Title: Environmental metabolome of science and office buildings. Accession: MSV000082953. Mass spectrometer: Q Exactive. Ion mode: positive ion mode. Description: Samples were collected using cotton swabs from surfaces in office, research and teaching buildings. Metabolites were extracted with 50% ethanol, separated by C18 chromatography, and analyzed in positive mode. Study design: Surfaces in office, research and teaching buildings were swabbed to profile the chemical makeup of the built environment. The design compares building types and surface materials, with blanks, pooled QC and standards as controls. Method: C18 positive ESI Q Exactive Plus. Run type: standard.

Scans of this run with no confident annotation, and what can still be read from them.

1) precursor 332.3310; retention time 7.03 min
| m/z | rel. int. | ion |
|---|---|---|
| 332.331 | 100 | C23H42N+ precursor |
| 91.055 | 43 | C7H7+ |
| 240.268 | 24 | C16H34N+ loss of C7H8 |
| 58.066 | 16 | C3H8N+ |
| 135.117 | 3 | C10H15+ |
| 135.003 | 3 |  |
| 191.179 | 2 |  |
| 95.086 | 2 |  |
| 241.271 | 2 |  |
| 80.948 | 1 |  |
| 107.085 | 1 |  |
| 92.058 | 1 |  |
Result: [M]+ of C23H42N; probably Benzyl-dimethyl-tetradecylammonium, CCCCCCCCCCCCCC[N+](C)(C)Cc1ccccc1 or a near isomer. Confidence 0.83.
Possible structures for C23H42N [M]+ (probability): Benzyl-dimethyl-tetradecylammonium, CCCCCCCCCCCCCC[N+](C)(C)Cc1ccccc1, p=0.83; not listed, p=0.17

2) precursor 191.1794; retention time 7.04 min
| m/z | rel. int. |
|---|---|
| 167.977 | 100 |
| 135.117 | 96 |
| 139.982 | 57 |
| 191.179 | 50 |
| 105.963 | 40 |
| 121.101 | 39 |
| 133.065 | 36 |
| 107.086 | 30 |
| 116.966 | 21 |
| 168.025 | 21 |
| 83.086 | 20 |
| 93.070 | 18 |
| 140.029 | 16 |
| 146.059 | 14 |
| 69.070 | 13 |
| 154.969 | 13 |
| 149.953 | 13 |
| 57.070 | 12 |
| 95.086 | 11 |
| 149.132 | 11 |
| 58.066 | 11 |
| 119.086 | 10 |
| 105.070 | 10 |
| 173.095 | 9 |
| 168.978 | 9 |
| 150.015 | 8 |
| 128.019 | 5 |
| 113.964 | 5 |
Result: Tentative composition C14H23+.

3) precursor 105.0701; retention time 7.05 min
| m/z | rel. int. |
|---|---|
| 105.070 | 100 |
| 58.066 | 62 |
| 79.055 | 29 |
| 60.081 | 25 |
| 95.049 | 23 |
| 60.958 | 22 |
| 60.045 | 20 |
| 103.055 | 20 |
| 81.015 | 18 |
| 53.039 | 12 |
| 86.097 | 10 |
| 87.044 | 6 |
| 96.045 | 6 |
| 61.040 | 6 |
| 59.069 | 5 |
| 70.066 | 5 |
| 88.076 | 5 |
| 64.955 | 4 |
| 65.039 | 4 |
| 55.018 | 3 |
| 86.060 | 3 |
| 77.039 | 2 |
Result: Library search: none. No formula scored well. Small ions: 103.055 C8H7+, 79.055 C6H7+, 65.039 C5H5+, 53.039 C4H5+.

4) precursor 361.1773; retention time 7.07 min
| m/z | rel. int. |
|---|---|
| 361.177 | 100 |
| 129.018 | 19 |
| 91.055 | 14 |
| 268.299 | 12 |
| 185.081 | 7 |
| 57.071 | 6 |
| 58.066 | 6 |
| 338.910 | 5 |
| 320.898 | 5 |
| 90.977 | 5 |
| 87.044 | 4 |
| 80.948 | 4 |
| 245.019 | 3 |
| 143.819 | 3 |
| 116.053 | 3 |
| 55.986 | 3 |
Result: Tentative composition C22H26NaO3+. Another ion of the same compound would help confirm this.

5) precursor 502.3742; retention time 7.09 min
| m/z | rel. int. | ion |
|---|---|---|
| 89.060 | 100 |  |
| 133.086 | 59 |  |
| 359.206 | 47 | C18H31O7+ |
| 71.086 | 45 | C5H11+ |
| 291.231 | 39 |  |
| 121.065 | 36 | C8H9O+ |
| 165.091 | 35 | C10H13O2+ |
| 415.182 | 34 |  |
| 69.962 | 25 |  |
| 85.102 | 25 | C6H13+ |
| 177.112 | 24 |  |
| 247.205 | 14 |  |
| 57.070 | 13 | C4H9+ |
| 485.345 | 10 |  |
| 80.948 | 8 |  |
| 433.197 | 8 |  |
| 147.080 | 7 | C10H11O+ |
| 87.044 | 7 | C4H7O2+ |
| 218.862 | 6 |  |
| 329.737 | 5 |  |
| 157.932 | 5 |  |
| 66.940 | 5 |  |
Result: Tentatively CCCCCCCCCc1ccc(OCCOCCOCCOCCOCCOCCO)cc1 or a related isomer (C27H48O7, [M+NH4]+). Confidence 0.51.
Possible structures for C27H48O7 [M+NH4]+ (probability): CCCCCCC(C)(C)c1ccc(OCCOCCOCCOCCOCCOCCO)cc1, p=0.21; CCCCCCCCCc1ccc(OCCOCCOCCOCCOCCOCCO)cc1, p=0.14; not listed, p=0.65

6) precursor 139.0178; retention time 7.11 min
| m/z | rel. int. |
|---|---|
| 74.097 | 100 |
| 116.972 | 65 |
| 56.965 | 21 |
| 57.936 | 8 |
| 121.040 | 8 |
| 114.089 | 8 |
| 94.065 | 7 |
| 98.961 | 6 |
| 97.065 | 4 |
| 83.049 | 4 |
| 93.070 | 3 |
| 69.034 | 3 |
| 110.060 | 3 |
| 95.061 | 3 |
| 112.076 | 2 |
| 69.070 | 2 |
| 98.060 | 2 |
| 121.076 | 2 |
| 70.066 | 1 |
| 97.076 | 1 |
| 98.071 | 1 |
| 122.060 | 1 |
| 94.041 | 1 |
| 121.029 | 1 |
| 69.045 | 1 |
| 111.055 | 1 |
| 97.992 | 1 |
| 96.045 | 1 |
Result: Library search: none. No formula scored well.

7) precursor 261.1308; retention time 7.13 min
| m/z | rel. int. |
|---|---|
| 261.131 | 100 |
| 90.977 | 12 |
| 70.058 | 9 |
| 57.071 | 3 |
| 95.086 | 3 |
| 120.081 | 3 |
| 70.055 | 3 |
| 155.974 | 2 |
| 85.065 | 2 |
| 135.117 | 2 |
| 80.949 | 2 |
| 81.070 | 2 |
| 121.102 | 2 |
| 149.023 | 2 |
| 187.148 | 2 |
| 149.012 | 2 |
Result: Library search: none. No formula scored well. Small ions: 135.117 C10H15+, 121.102 C9H13+, 120.081 C8H10N+, 95.086 C7H11+, 85.065 C5H9O+, 81.070 C6H9+, 57.071 C4H9+.

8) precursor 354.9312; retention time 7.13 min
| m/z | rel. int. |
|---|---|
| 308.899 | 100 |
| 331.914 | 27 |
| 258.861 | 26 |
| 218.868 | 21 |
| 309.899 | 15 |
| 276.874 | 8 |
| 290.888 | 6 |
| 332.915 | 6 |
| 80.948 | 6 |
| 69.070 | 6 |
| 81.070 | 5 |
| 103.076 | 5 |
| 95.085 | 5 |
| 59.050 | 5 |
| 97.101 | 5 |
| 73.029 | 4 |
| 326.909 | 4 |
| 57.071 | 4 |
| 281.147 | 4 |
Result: Reads as inorganic or metal-containing ion. Confidence 0.80.

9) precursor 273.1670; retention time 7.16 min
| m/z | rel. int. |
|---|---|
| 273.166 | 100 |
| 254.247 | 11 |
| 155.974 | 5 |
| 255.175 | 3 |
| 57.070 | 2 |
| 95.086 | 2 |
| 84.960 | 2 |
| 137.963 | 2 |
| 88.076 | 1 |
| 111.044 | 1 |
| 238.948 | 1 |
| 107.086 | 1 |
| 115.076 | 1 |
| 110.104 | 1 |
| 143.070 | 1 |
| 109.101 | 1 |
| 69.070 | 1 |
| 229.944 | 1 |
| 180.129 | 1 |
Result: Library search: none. No formula scored well. Small ions: 109.101 C8H13+, 107.086 C8H11+, 95.086 C7H11+, 88.076 C4H10NO+, 69.070 C5H9+, 57.070 C4H9+.

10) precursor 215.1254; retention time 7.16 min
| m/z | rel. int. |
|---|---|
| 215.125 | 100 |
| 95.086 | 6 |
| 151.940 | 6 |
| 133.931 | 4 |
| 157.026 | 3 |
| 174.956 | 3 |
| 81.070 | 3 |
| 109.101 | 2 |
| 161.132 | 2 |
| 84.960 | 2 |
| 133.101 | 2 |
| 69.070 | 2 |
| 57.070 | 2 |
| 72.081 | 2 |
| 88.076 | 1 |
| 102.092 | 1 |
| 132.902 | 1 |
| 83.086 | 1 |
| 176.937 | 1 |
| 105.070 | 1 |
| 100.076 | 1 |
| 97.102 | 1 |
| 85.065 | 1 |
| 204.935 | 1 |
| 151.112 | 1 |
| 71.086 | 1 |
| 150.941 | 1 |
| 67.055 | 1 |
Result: Tentative composition C9H20NaO4+.

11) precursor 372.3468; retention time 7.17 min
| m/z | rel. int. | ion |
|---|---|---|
| 283.263 | 100 | C18H35O2+ loss of C4H11NO |
| 372.346 | 44 | C22H46NO3+ precursor |
| 88.076 | 32 | C4H10NO+ |
| 284.266 | 12 |  |
| 311.293 | 12 |  |
| 90.977 | 8 |  |
| 269.265 | 5 |  |
| 106.087 | 4 | C4H12NO2+ |
| 57.071 | 4 |  |
| 133.085 | 4 |  |
| 80.948 | 4 |  |
| 95.086 | 3 |  |
| 89.060 | 3 |  |
| 71.086 | 3 |  |
| 70.066 | 3 |  |
| 205.091 | 3 |  |
| 115.075 | 3 |  |
| 121.102 | 3 |  |
| 109.101 | 3 |  |
| 201.955 | 3 |  |
| 344.178 | 3 |  |
| 311.329 | 2 |  |
| 259.815 | 2 |  |
| 304.890 | 2 |  |
| 160.893 | 2 |  |
| 179.792 | 2 |  |
| 104.884 | 2 |  |
Result: C22H46NO3+; most likely C22H45NO3 as [M+H]+. No structure assigned. Confidence 0.86.
Possible structures (probability): N,N-bis(2-hydroxyethyl)octadecanamide, CCCCCCCCCCCCCCCCCC(=O)N(CCO)CCO as [M+H]+, p=0.07; 2-(2-hydroxyethylamino)ethyl octadecanoate, CCCCCCCCCCCCCCCCCC(=O)OCCNCCO as [M+H]+, p=0.07; 2-hexadecanoyloxyethyl-(2-hydroxyethyl)-dimethylazanium, CCCCCCCCCCCCCCCC(=O)OCC[N+](C)(C)CCO as [M]+, p=0.03; not listed, p=0.83

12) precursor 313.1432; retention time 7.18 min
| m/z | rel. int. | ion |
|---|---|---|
| 91.055 | 100 | C7H7+ |
| 149.023 | 48 | C8H5O3+ |
| 248.900 | 4 |  |
| 57.071 | 3 |  |
| 230.140 | 3 |  |
| 92.058 | 2 |  |
| 73.029 | 2 |  |
| 150.027 | 2 |  |
| 271.917 | 1 |  |
| 295.227 | 1 |  |
Result: Tentatively Benzyl butyl phthalate, CCCCOC(=O)c1ccccc1C(=O)OCc1ccccc1 or a related isomer (C19H20O4, [M+H]+). Likely class: Benzene and substituted derivatives. Confidence 0.70.
Possible structures for C19H20O4 [M+H]+ (probability): Benzyl butyl phthalate, CCCCOC(=O)c1ccccc1C(=O)OCc1ccccc1, p=0.70; not listed, p=0.30

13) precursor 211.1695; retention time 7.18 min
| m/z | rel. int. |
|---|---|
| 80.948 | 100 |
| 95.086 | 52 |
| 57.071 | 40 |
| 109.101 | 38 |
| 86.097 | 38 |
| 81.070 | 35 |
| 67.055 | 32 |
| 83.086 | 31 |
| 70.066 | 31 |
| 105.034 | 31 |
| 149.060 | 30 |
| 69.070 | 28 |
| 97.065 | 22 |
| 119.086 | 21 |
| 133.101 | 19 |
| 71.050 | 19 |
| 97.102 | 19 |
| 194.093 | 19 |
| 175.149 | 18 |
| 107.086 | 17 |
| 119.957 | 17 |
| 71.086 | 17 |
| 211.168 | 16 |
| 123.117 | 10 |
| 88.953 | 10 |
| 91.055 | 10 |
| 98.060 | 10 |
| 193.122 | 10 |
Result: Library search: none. No formula scored well. Precursor loses 2 H2O to 175.149. Small ions: 123.117 C9H15+, 109.101 C8H13+, 107.086 C8H11+, 97.102 C7H13+, 97.065 C6H9O+, 95.086 C7H11+, 83.086 C6H11+, 81.070 C6H9+, 71.086 C5H11+, 71.050 C4H7O+, 69.070 C5H9+, 67.055 C5H7+, 57.071 C4H9+.

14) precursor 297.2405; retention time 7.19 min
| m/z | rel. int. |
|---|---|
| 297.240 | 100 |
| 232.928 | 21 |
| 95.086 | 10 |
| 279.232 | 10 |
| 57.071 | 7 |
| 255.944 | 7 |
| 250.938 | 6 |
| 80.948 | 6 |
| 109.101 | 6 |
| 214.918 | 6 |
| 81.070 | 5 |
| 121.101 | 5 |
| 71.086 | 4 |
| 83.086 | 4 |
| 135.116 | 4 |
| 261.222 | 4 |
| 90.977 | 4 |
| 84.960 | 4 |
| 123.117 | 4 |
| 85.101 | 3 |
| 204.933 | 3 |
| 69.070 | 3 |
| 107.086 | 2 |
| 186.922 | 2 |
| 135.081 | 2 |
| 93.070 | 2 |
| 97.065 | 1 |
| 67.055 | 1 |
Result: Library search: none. No formula scored well. Small ions: 135.116 C10H15+, 121.101 C9H13+, 109.101 C8H13+, 97.065 C6H9O+, 95.086 C7H11+, 93.070 C7H9+, 85.101 C6H13+, 83.086 C6H11+, 81.070 C6H9+, 71.086 C5H11+, 69.070 C5H9+, 67.055 C5H7+, 57.071 C4H9+.

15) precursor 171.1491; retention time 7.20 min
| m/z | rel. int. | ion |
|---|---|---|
| 171.149 | 100 | C9H19N2O+ precursor |
| 89.071 | 71 | C3H9N2O+ loss of C6H10 |
| 72.045 | 40 | C3H6NO+ loss of C6H13N |
| 88.953 | 14 |  |
| 83.086 | 10 | C6H11+ loss of C3H8N2O |
| 148.977 | 6 |  |
| 130.966 | 5 |  |
| 55.055 | 3 | C4H7+ |
| 106.964 | 3 |  |
| 69.071 | 2 |  |
| 126.091 | 2 |  |
| 129.979 | 2 |  |
| 109.101 | 2 |  |
| 86.097 | 2 |  |
| 125.097 | 1 |  |
| 147.990 | 1 |  |
| 90.075 | 1 |  |
| 107.951 | 1 |  |
| 92.050 | 1 |  |
| 89.940 | 1 |  |
| 153.091 | 1 |  |
| 111.081 | 1 |  |
| 107.086 | 1 |  |
| 93.070 | 1 |  |
| 93.058 | 1 |  |
| 130.086 | 1 |  |
| 72.081 | 1 |  |
| 69.929 | 1 |  |
Result: [M+H]+ of C9H18N2O; best candidate, uncertain: 3-Cyclohexyl-1,1-dimethylurea, CN(C)C(=O)NC1CCCCC1. Confidence 0.54.
Possible structures for C9H18N2O [M+H]+ (probability): 3-Cyclohexyl-1,1-dimethylurea, CN(C)C(=O)NC1CCCCC1, p=0.54; not listed, p=0.46

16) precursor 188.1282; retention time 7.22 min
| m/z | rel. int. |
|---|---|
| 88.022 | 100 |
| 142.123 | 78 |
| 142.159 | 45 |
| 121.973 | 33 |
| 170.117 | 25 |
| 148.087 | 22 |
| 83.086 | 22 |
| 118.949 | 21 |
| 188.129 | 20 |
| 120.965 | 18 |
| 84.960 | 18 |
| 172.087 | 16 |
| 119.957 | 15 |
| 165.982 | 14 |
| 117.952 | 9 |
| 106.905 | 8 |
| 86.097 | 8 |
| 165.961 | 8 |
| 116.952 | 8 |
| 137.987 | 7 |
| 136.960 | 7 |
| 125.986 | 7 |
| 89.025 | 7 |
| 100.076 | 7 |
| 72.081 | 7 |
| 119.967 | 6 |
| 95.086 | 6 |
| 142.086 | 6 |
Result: C9H18NO3+; most likely C9H17NO3 as [M+H]+. No structure assigned. Some main peaks are unassigned, so the spectrum may be mixed.

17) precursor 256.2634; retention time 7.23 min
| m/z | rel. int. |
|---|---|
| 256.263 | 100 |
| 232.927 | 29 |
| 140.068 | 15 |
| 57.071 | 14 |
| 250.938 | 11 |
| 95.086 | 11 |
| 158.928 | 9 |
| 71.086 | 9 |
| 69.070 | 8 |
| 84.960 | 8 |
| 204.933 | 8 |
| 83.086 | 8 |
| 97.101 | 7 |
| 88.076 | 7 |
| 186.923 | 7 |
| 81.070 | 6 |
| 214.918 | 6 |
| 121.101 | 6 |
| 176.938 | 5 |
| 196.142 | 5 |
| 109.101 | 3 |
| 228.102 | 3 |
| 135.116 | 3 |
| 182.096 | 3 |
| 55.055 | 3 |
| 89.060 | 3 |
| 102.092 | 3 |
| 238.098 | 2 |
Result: Tentative composition C16H34NO+.

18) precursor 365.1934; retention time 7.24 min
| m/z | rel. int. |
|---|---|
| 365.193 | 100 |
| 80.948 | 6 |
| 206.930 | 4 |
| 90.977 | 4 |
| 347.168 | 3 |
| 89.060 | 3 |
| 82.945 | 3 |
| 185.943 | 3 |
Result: Tentative composition C18H30NaO6+. Another ion of the same compound would help confirm this.

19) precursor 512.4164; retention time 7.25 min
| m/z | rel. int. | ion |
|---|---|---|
| 89.060 | 100 | C4H9O2+ |
| 133.086 | 43 | C6H13O3+ |
| 57.071 | 24 | C4H9+ |
| 71.086 | 19 | C5H11+ |
| 177.112 | 17 | C8H17O4+ |
| 85.102 | 14 | C6H13+ |
| 495.387 | 14 |  |
| 327.201 | 11 | C14H31O8+ |
| 73.065 | 5 | C4H9O+ |
| 257.247 | 5 | C16H33O2+ |
| 117.091 | 3 |  |
| 97.102 | 3 |  |
| 111.117 | 3 |  |
| 113.975 | 3 |  |
| 151.902 | 2 |  |
| 95.873 | 2 |  |
Result: Tentatively Dodecylheptaglycol, CCCCCCCCCCCCOCCOCCOCCOCCOCCOCCOCCO or a related isomer (C26H54O8, [M+NH4]+). Confidence 0.53.
Possible structures for C26H54O8 [M+NH4]+ (probability): Dodecylheptaglycol, CCCCCCCCCCCCOCCOCCOCCOCCOCCOCCOCCO, p=0.53; not listed, p=0.47
